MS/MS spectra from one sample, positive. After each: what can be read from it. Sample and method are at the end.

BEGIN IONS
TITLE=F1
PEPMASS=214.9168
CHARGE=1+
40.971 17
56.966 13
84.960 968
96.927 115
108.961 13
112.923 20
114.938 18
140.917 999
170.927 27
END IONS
Reads as inorganic or metal-containing ion. Estimated probability 0.80.

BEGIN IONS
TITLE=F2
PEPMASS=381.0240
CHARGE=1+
80.948 13
112.960 54 C2ClF2O+
126.975 59
138.903 15
160.036 10
196.864 35
199.989 552
200.040 12
200.943 7
204.022 29
206.895 73
226.003 21
235.983 29
237.022 21
255.030 181
267.291 13
269.048 87
295.023 65
297.022 63
306.966 33
309.000 32
309.036 11
321.004 28 C12H6ClF4N2O2+ (loss of C2H4O2)
323.020 78 C12H8ClF4N2O2+ (loss of C2H2O2)
335.017 129
337.036 190 C13H10ClF4N2O2+ (loss of CO2)
381.024 999 C14H10ClF4N2O4+ (precursor)
END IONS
Ion formula probably C14H10ClF4N2O4+. Estimated probability 0.65.
Candidates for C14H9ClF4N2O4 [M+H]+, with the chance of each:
- flufenpyr, Cc1c(C(F)(F)F)cnn(-c2cc(OCC(=O)O)c(Cl)cc2F)c1=O 0.20
- not listed 0.80

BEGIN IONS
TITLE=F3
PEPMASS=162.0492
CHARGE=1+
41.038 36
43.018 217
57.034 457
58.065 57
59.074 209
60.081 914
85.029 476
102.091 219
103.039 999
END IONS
No confident formula. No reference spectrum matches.

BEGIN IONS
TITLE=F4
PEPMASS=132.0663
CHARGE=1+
42.034 632 C2H4N+ (loss of C3H6O3)
43.018 20
43.030 76
44.050 254 C2H6N+ (loss of C3H4O3)
45.034 999 C2H5O+ (loss of C3H5NO2)
56.050 856 C3H6N+ (loss of C2H4O3)
58.065 89 C3H8N+ (loss of C2H2O3)
60.045 168 C2H6NO+ (loss of C3H4O2)
68.050 15
74.060 453 C3H8NO+ (loss of C2H2O2)
86.060 48 C4H8NO+ (loss of CH2O2)
88.041 27
90.055 46 C3H8NO2+ (loss of C2H2O)
102.054 22
132.065 16 C5H10NO3+ (precursor)
END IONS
Ion formula probably C5H10NO3+. May be an in-source fragment. Estimated probability 0.84.

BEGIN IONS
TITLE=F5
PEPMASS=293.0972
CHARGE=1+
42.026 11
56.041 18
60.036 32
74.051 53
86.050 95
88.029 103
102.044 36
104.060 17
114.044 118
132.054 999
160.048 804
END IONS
[M+H]+ of C10H16N2O8, probably EDTA, O=C(O)CN(CCN(CC(=O)O)CC(=O)O)CC(=O)O. Class: Carboxylic acids and derivatives. A better scan would help confirm this. Estimated probability 0.86.
Candidates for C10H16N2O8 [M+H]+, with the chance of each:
- EDTA, O=C(O)CN(CCN(CC(=O)O)CC(=O)O)CC(=O)O 0.86
- not listed 0.14

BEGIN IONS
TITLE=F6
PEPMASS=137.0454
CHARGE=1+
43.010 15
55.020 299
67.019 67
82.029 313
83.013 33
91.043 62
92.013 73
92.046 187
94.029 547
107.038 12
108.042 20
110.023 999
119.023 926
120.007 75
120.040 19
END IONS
[M+H]+ of C5H4N4O; best candidate, uncertain: Hypoxanthine, Oc1ncnc2nc[nH]c12.

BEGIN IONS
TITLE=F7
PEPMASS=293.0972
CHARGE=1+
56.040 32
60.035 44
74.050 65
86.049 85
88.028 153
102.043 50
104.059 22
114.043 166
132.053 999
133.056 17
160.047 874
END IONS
[M+H]+ of C10H16N2O8, probably EDTA, O=C(O)CN(CCN(CC(=O)O)CC(=O)O)CC(=O)O. A better scan would help confirm this. Estimated probability 0.71.
Candidates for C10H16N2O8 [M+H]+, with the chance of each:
- EDTA, O=C(O)CN(CCN(CC(=O)O)CC(=O)O)CC(=O)O 0.71
- not listed 0.29

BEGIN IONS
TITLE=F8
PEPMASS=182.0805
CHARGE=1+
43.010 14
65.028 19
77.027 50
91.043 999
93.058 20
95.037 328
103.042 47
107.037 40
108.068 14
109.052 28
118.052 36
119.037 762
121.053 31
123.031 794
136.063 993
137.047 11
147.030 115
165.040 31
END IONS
[M+H]+ of C9H11NO3, probably Tyrosine, NC(Cc1ccc(O)cc1)C(=O)O. Estimated probability 0.82.
Candidates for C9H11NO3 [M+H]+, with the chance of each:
- Tyrosine, NC(Cc1ccc(O)cc1)C(=O)O 0.82
- not listed 0.18

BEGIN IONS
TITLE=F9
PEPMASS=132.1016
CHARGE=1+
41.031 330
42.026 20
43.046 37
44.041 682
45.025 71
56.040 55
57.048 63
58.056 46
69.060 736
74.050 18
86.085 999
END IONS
Composition C6H14NO2+; not identified further. Some main peaks are unassigned, so the spectrum may be mixed.

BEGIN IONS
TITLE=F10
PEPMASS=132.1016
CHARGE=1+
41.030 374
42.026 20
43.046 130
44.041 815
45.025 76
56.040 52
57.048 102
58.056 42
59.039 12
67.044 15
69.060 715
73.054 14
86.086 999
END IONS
Composition C6H14NO2+; not identified further. Some main peaks are unassigned, so the spectrum may be mixed.

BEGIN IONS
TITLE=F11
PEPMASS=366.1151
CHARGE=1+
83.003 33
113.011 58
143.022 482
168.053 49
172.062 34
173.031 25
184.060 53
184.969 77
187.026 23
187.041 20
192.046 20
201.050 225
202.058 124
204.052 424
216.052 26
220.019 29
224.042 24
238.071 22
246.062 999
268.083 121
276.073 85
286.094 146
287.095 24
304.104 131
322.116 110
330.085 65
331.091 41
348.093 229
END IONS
No confident formula. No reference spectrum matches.

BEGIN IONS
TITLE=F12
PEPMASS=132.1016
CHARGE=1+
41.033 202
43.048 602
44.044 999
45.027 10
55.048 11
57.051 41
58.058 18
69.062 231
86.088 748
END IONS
Composition C6H14NO2+; not identified further. Some main peaks are unassigned, so the spectrum may be mixed.

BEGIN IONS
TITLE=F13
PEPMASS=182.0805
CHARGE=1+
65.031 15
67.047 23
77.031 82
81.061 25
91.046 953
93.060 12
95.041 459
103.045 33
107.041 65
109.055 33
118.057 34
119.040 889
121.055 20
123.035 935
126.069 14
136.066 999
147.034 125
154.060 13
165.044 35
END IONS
Composition C9H12NO3+; not identified further. Some main peaks are unassigned, so the spectrum may be mixed.

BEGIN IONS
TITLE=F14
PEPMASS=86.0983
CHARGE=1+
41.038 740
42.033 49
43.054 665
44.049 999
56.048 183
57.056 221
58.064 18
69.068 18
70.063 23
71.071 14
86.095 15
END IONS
No confident formula. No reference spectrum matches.

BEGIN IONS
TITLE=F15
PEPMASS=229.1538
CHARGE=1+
58.065 122 C3H8N+
59.073 30
60.080 184 C3H10N+ protonated trimethylamine
68.049 8
70.064 467 C4H8N+ pyrrolinium (proline/pyrrolidine immonium)
96.079 18
98.059 8
114.054 66 C5H8NO2+
114.090 11
116.069 12
124.074 74 C7H10NO+
126.091 11
142.085 569 C7H12NO2+ (loss of C4H9NO)
170.079 22
229.153 999 C11H21N2O3+ (precursor)
END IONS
[M]+ of C11H21N2O3, probably Tmap, CC(C(=O)N1CCCC1C(=O)[O-])[N+](C)(C)C. Class: Carboxylic acids and derivatives. Estimated probability 0.70.
Candidates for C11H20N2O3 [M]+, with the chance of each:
- Tmap, CC(C(=O)N1CCCC1C(=O)[O-])[N+](C)(C)C 0.70
- not listed 0.30

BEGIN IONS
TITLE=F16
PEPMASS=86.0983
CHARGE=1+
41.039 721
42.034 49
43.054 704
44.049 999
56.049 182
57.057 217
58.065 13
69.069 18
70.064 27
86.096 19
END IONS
Fragments with one fitting formula: 44.049 C2H6N+, 43.054 C3H7+, 41.039 C3H5+. No confident formula. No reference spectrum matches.

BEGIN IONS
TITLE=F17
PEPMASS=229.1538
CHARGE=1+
55.017 13
57.032 7
58.065 119 C3H8N+
59.072 24
60.080 189 C3H10N+ protonated trimethylamine
68.049 11
70.064 474 C4H8N+ pyrrolinium (proline/pyrrolidine immonium)
72.080 12
96.080 11
98.058 7
114.054 53 C5H8NO2+
114.090 24
116.070 24
124.074 56 C7H10NO+
126.090 10
142.085 620 C7H12NO2+ (loss of C4H9NO)
170.080 27 C8H12NO3+ (loss of C3H9N)
229.153 999 C11H21N2O3+ (precursor)
END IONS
[M]+ of C11H21N2O3, probably Tmap, CC(C(=O)N1CCCC1C(=O)[O-])[N+](C)(C)C. Class: Carboxylic acids and derivatives. Estimated probability 0.70.
Candidates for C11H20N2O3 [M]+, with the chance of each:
- Tmap, CC(C(=O)N1CCCC1C(=O)[O-])[N+](C)(C)C 0.70
- not listed 0.30

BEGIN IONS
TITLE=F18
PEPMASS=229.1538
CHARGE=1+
58.065 109 C3H8N+
59.072 29
60.080 209 C3H10N+ protonated trimethylamine
68.049 16
70.065 494 C4H8N+ pyrrolinium (proline/pyrrolidine immonium)
96.080 18
98.058 9
114.054 71 C5H8NO2+
114.090 20
116.069 14
124.074 73 C7H10NO+
126.090 21
142.085 599 C7H12NO2+ (loss of C4H9NO)
170.079 27 C8H12NO3+ (loss of C3H9N)
229.153 999 C11H21N2O3+ (precursor)
END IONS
[M]+ of C11H21N2O3, probably Tmap, CC(C(=O)N1CCCC1C(=O)[O-])[N+](C)(C)C. Class: Carboxylic acids and derivatives. Estimated probability 0.70.
Candidates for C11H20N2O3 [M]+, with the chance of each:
- Tmap, CC(C(=O)N1CCCC1C(=O)[O-])[N+](C)(C)C 0.70
- not listed 0.30

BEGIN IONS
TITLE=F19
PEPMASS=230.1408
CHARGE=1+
42.035 319 C2H4N+
43.055 134 C3H7+
44.050 490 C2H6N+
45.034 136 C2H5O+
55.018 155 C3H3O+
57.034 225 C3H5O+
58.029 114 C2H4NO+
58.066 145 C3H8N+
60.082 121
69.034 170 C4H5O+
69.070 295 C5H9+
70.066 182 C4H8N+
71.069 210
72.045 127 C3H6NO+
73.029 179 C3H5O2+
84.045 111 C4H6NO+
86.096 636 C5H12N+
97.029 183 C5H5O2+
98.097 999 C6H12N+
99.044 104 C5H7O2+
125.080 126
127.038 97 C6H7O3+
128.107 410 C7H14NO+
142.086 156 C7H12NO2+ (loss of C4H8O2)
143.090 260
170.117 152 C9H16NO2+ (loss of C2H4O2)
212.127 159 C11H18NO3+ (loss of H2O)
230.137 881 C11H20NO4+ (precursor)
END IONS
Likely formula C11H19NO4 ([M+H]+, ion C11H20NO4+). Estimated probability 0.73.

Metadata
Sample origin: Homo sapiens
MS platform: 6545 Q-TOF LC/MS
Study: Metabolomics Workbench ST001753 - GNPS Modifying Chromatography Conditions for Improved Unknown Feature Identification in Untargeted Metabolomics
